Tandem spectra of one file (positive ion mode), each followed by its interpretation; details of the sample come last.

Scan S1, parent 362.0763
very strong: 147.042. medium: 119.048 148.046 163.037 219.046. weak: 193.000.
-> No annotation. Observed at 72 s.

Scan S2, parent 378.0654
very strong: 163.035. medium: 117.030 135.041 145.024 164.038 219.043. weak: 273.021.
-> Tentative formulas, best first: C17H17ClN3O3S+ 0.09. Observed at 37 s.

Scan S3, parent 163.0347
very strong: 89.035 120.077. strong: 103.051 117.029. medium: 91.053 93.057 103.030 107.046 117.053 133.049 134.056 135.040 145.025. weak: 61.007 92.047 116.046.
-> Mass differences fit CO to 135.040, CH2O2 to 117.029, C2H2O3 to 89.035. Observed at 29 s.

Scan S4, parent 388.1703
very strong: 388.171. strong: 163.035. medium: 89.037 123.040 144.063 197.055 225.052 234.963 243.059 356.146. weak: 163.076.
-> Tentative formulas, best first: C19H27NNaO6+ 0.13. Observed at 41 s.

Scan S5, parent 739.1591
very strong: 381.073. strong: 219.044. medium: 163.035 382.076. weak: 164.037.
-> C30H36NaO20+; most likely C15H18O10 as [2M+Na]+. No structure assigned. Another ion of the same compound would help confirm this. Estimated probability 0.78. Observed at 38 s.

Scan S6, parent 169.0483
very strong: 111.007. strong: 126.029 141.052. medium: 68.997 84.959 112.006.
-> [M+H]+ of C8H8O4; best candidate, uncertain: 2,6-Dimethoxyquinone, COC1=CC(=O)C=C(OC)C1=O. Likely class: Organooxygen compounds. Estimated probability 0.60. Observed at 83 s.
Fragment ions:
68.997 C3HO2+ loss of C5H8O2
111.007 C5H3O3+ loss of C3H6O
141.052 C7H9O3+ loss of CO
Candidates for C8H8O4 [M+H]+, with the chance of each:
2,6-Dimethoxyquinone, COC1=CC(=O)C=C(OC)C1=O (0.60)
2,5-Dimethoxy-1,4-benzoquinone, COC1=CC(=O)C(OC)=CC1=O (0.14)
4,5-dimethoxycyclohexa-3,5-diene-1,2-dione, COC1=CC(=O)C(=O)C=C1OC (0.05)
3,5-dimethoxycyclohexa-3,5-diene-1,2-dione, COC1=CC(=O)C(=O)C(OC)=C1 (0.04)
something else (0.17)

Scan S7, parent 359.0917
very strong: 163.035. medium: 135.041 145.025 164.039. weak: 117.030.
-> The ion is C15H19O10+. A better scan would help confirm this. Some main peaks are unassigned, so the spectrum may be mixed. Observed at 35 s.

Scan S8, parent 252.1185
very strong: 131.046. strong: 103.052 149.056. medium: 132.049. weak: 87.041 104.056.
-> Ion formula probably C11H19NNaO4+. Another ion of the same compound would help confirm this. Estimated probability 0.80. Observed at 36 s.

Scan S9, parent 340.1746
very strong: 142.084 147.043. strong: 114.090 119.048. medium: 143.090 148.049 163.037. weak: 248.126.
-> Tentative formulas, best first: C17H26NO6+ 0.72. Under C17H26NO6+: peaks explained: 248.126 C14H18NO3+, 163.037 C9H7O3+, 147.043 C9H7O2+, 142.084 C7H12NO2+, 119.048 C8H7O+, 114.090 C6H12NO+. Observed at 103 s.

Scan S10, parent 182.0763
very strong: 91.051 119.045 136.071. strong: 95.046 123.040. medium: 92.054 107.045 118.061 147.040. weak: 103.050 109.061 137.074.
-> Mass differences fit CH2O2 to 136.071, C2H5NO2 to 107.045. Observed at 22 s.

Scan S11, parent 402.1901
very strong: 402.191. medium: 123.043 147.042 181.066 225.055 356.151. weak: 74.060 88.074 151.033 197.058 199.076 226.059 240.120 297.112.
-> Small ions: 88.074 C4H10NO+, 74.060 C3H8NO+. Observed at 77 s.

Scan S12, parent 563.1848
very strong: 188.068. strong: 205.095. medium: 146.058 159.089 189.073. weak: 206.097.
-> Tentative formulas, best first: C26H31N2O12+ 0.16. Observed at 57 s.

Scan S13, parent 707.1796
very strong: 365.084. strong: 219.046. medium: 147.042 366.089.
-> Ion formula probably C30H36NaO18+. Estimated probability 0.86. Observed at 70 s.
Fragment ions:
147.042 C9H7O2+

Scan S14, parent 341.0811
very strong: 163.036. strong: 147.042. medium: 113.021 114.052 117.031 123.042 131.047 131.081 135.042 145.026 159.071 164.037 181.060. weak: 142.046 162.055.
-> Ion formula probably C15H17O9+. Another ion of the same compound would help confirm this. Estimated probability 0.66. Observed at 34 s.
Fragment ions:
113.021 C5H5O3+
117.031 C8H5O+
135.042 C8H7O2+
145.026 C9H5O2+ loss of C6H12O7
147.042 C9H7O2+ loss of C6H10O7
163.036 C9H7O3+ loss of C6H10O6

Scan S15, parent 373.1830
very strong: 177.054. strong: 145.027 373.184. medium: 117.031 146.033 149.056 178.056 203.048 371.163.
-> C16H30NaO8+; most likely C16H30O8 as [M+Na]+. No structure assigned. A better scan would help confirm this. Estimated probability 0.86. Observed at 167 s.
Fragment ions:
145.027 C9H5O2+
177.054 C10H9O3+ loss of C6H21NaO5
373.184 precursor

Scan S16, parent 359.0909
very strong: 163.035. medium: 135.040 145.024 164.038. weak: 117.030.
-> Tentative formulas, best first: C14H19N2O7S+ 0.10. Observed at 31 s.

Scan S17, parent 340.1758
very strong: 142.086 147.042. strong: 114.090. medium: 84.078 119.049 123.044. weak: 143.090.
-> Tentative formulas, best first: C17H26NO6+ 0.41. Small ions: 84.078 C5H10N+. Observed at 136 s.

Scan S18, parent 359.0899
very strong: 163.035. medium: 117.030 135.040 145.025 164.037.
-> Tentative formulas, best first: C14H19N2O7S+ 0.22. Observed at 29 s.

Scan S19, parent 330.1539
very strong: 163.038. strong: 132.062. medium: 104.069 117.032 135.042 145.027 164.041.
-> Small ions: 132.062 C5H10NO3+, 104.069 C4H10NO2+. Observed at 85 s.

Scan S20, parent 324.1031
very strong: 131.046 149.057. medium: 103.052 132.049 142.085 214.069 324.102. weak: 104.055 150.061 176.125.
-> Ion formula probably C15H18NO7+. Estimated probability 0.78. Observed at 40 s.
Fragment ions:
103.052 C8H7+
142.085 C7H12NO2+ loss of C8H6O5
149.057 C9H9O2+ loss of C6H9NO5
214.069 C9H12NO5+ loss of C6H6O2
324.102 precursor

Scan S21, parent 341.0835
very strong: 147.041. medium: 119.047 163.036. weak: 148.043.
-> Tentative formulas, best first: C9H18N4O8P+ 0.12. Observed at 49 s.

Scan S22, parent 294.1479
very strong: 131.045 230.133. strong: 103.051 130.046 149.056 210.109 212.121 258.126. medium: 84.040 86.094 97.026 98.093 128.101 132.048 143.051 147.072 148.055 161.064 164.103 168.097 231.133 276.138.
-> Mass differences fit H2O to 276.138, 2 H2O to 258.126, CH2O2 + H2O to 230.133. Small ions: 86.094 C5H12N+. Observed at 26 s.

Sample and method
Source given for the study: food metagenome
Acquired on: maXis
This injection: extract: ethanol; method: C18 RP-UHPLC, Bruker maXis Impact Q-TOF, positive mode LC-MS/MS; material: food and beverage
Data set: Global Foodomics dataset 3500
Tags: food
